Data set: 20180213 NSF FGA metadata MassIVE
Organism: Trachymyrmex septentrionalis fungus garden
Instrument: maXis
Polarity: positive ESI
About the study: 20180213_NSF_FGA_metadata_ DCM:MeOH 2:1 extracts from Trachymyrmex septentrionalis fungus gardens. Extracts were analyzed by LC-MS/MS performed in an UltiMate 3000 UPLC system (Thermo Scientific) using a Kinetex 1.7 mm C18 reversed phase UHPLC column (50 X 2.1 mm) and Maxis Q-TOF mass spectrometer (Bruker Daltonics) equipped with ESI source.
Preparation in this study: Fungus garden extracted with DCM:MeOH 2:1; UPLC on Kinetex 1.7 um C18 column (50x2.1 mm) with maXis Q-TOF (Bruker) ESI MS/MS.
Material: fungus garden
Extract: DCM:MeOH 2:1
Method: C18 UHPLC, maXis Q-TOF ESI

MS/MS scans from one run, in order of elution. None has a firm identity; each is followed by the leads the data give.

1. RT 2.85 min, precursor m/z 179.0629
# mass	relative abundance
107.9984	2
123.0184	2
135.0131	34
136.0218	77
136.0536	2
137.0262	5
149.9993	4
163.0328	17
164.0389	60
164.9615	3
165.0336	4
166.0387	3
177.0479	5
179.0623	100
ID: Tentatively N,N-dimethyl-1,3-benzothiazol-2-amine, CN(C)c1nc2ccccc2s1 (C9H10N2S, [M+H]+). Confidence 0.67.
Assigned peaks: 136.0218 C7H6NS+ (loss of C2H5N) | 163.0328 C8H7N2S+ (loss of CH4) | 179.0623 C9H11N2S+ (precursor)
Chance of each structure for C9H10N2S [M+H]+: 0.67 N,N-dimethyl-1,3-benzothiazol-2-amine, CN(C)c1nc2ccccc2s1 | 0.33 other

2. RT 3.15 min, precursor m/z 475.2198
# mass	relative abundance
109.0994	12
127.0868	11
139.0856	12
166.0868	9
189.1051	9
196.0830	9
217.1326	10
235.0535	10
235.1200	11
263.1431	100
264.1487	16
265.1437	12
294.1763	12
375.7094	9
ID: Formula candidates: C21H36N2O8P+ 0.10. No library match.

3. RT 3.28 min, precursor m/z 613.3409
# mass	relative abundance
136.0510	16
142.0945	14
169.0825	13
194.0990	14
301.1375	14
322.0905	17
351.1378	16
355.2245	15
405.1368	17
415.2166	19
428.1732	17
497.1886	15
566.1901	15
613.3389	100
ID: Tentative composition C26H54NaO14+. Another ion of the same compound would help confirm this.

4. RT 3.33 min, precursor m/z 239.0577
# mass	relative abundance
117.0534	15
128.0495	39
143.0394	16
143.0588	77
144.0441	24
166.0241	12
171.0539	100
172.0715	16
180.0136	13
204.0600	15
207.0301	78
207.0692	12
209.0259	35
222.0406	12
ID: C11H12ClN2O2+; most likely C11H11ClN2O2 as [M+H]+. No structure assigned. Confidence 0.81.
Assigned peaks: 128.0495 C9H6N+ | 143.0588 C9H7N2+ (loss of C2H5ClO2) | 144.0441 C9H6NO+ (loss of C2H6ClNO) | 171.0539 C10H7N2O+ (loss of CH5ClO) | 207.0301 C10H8ClN2O+ (loss of CH4O)

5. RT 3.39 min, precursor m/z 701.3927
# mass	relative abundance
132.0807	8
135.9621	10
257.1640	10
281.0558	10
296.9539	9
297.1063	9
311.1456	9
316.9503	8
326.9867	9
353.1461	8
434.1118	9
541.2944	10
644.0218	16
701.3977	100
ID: Tentative composition C30H62NaO16+. Another ion of the same compound would help confirm this.

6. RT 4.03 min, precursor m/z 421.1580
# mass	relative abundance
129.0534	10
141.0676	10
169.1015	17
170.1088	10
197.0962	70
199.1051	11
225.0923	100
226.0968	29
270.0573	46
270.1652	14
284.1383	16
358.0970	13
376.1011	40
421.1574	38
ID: Precursor loses C2H7N to 376.1011. Small ions: 169.1015 C13H13+. Formula: undetermined. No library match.

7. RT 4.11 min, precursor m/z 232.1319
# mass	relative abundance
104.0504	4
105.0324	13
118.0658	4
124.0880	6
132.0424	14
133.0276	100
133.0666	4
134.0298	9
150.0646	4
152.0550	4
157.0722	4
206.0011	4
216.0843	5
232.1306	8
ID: Tentative composition C14H18NO2+. Confidence 0.64.
Assigned peaks: 104.0504 C7H6N+ | 105.0324 C7H5O+ | 133.0276 C8H5O2+ (loss of C6H13N) | 232.1306 C14H18NO2+ (precursor)

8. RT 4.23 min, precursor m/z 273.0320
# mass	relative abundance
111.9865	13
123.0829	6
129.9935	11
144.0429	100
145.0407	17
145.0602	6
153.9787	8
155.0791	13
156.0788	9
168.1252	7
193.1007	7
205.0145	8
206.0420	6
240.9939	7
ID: Tentative composition C13H9N2O3S+. Class: Indoles and derivatives. Confidence 0.58.
Assigned peaks: 144.0429 C9H6NO+ | 145.0407 C8H5N2O+
Chance of each structure for C13H8N2O3S [M+H]+: 0.38 Indolokine A5, O=C(O)c1csc(C(=O)c2c[nH]c3ccccc23)n1 | 0.15 1H-indole-3-carbonyl 1,3-thiazole-4-carboxylate, O=C(OC(=O)c1c[nH]c2ccccc12)c1cscn1 | 0.47 other

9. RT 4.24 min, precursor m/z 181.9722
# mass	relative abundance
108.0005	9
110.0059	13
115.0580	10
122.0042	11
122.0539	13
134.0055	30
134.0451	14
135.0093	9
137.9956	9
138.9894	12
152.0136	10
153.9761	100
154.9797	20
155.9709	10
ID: Composition C7H4NOS2+; not identified further. Possibly formed in the source.

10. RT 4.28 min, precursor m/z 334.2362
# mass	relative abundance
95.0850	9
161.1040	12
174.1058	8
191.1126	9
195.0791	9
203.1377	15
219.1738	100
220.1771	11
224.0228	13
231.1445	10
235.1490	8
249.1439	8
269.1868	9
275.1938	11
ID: C20H32NO3+; most likely C20H31NO3 as [M+H]+. No structure assigned. Confidence 0.81.
Assigned peaks: 95.0850 C7H11+ | 219.1738 C15H23O+ | 235.1490 C18H19+ (loss of C2H13NO3)

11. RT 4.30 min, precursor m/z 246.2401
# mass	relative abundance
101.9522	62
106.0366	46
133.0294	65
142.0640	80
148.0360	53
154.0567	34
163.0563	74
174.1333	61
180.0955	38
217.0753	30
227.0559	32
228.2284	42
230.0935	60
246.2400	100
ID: Precursor loses H2O to 228.2284. Formula: undetermined. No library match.

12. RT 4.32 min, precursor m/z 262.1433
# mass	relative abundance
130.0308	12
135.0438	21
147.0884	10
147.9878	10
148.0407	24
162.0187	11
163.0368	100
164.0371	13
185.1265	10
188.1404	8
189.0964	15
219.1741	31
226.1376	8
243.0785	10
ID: C15H20NO3+; most likely C15H19NO3 as [M+H]+. No structure assigned. Much of the strong signal is not assigned to this ion.

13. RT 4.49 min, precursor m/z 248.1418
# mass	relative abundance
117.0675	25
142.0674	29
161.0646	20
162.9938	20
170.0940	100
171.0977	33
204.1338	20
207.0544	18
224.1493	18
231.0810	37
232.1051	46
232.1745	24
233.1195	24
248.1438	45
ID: Precursor loses C6H6 to 170.0940. Formula: undetermined. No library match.

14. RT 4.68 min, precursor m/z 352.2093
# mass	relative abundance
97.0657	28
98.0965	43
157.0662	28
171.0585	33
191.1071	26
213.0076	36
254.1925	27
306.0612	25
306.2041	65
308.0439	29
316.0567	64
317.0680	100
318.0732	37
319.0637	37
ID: Precursor loses CH2O2 to 306.2041. Small ions: 98.0965 C6H12N+, 97.0657 C6H9O+. Formula: undetermined. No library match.

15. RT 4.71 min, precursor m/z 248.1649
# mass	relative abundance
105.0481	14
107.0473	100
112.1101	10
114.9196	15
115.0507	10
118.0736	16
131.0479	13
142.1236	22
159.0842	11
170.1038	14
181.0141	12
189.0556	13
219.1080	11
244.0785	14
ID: Tentative composition C15H22NO2+. Much of the strong signal is not assigned to this ion.
